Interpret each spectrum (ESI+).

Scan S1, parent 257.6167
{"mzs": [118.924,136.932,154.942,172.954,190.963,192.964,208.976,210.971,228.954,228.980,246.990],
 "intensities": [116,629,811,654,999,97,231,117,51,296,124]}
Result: Likely inorganic or metal-containing ion. It comes off at 389 s.

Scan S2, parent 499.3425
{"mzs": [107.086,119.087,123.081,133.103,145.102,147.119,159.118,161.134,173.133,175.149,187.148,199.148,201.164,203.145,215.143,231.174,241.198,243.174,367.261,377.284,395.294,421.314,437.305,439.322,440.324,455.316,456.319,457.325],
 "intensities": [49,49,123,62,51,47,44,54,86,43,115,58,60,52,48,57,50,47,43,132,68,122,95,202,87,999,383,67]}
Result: Neutral losses: C2H4O2 to 439.322. Small ions: 173.133 C13H17+, 161.134 C12H17+, 145.102 C11H13+. No confident formula. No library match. It comes off at 435 s.

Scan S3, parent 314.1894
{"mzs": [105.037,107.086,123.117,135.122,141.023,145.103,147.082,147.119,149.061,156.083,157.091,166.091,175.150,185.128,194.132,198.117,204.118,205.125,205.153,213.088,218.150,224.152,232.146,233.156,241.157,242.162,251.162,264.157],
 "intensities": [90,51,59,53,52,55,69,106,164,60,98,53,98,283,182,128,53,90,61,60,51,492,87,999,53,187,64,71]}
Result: Small ions: 145.103 C11H13+, 123.117 C9H15+, 107.086 C8H11+. No confident formula. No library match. It comes off at 474 s.

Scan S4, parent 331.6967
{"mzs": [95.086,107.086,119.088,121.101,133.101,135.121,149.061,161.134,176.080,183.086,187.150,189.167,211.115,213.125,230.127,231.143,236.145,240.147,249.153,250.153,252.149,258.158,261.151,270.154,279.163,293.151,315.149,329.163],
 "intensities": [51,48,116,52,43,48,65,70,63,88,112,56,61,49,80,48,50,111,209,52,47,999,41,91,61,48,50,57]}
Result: Small ions: 95.086 C7H11+. No confident formula. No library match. It comes off at 498 s.

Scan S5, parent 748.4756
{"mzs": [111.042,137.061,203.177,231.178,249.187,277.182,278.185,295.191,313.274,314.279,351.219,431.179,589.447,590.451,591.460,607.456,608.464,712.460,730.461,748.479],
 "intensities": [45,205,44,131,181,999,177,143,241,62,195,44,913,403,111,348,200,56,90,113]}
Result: Tentative composition C38H71NO11P+. It comes off at 502 s.

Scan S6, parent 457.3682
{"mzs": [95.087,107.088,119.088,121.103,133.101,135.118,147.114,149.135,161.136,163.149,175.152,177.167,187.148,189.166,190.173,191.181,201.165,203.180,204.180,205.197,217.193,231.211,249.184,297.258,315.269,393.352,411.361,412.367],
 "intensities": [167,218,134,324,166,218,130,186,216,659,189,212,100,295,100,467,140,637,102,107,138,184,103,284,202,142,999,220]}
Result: Likely formula C30H48O3 ([M+H]+, ion C30H49O3+). Likely class: Prenol lipids. It comes off at 503 s.
Candidates for C30H48O3 [M+H]+, with the chance of each: Oleanolic acid, CC1(C)CCC2(C(=O)O)CCC3(C)C(=CCC4C5(C)CCC(O)C(C)(C)C5CCC43C)C2C1: 30% | Ursolic acid, CC1CCC2(C(=O)O)CCC3(C)C(=CCC4C5(C)CCC(O)C(C)(C)C5CCC43C)C2C1C: 15% | CC(C)=C1CCC2(C(=O)O)CCC3(C)C(CCC4C5(C)CCC(O)C(C)(C)C5CCC43C)C12: 8% | 28-oxoallobetulin, CC1(C)CCC23CCC4(C)C(CCC5C6(C)CCC(O)C(C)(C)C6CCC54C)C2C1OC3=O: 4% | Maprounic acid, CC1(C)CCC2(C(=O)O)CC=C3C(C)(CCC4C3(C)CCC3C(C)(C)C(O)CCC43C)C2C1: 3% | not listed: 40%
Peaks: m/z 95.087 C7H11+ | m/z 121.103 C9H13+ | m/z 133.101 C10H13+ | m/z 135.118 C10H15+ | m/z 163.149 C12H19+ | m/z 187.148 C14H19+ | m/z 189.166 C14H21+ | m/z 191.181 C14H23+ | m/z 201.165 C15H21+ | m/z 203.180 C15H23+ | m/z 205.197 C15H25+ | m/z 297.258 C22H33+ | m/z 315.269 C22H35O+

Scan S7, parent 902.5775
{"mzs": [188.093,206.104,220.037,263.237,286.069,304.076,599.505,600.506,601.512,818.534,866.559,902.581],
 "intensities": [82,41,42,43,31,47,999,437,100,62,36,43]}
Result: Composition C47H85NO13P+; not identified further. It comes off at 615 s.

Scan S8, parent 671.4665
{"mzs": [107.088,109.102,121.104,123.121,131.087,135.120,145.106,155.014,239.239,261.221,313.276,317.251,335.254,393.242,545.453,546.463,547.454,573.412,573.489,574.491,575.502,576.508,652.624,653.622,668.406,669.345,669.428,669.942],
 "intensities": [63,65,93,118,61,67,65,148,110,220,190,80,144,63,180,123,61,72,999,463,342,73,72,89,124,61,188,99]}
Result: Tentative composition C37H68O8P+. This spectrum alone may not be enough to confirm it. It comes off at 624 s.

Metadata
Source given for the study: food metagenome
Acquired on: maXis
Run details: setting: food; material: apple sauce, organic; method: C18 RP-UHPLC, positive mode, Bruker maXis Impact; food type: Applesauce_stewed_apples_unsweetened; extract: ethanol
Title: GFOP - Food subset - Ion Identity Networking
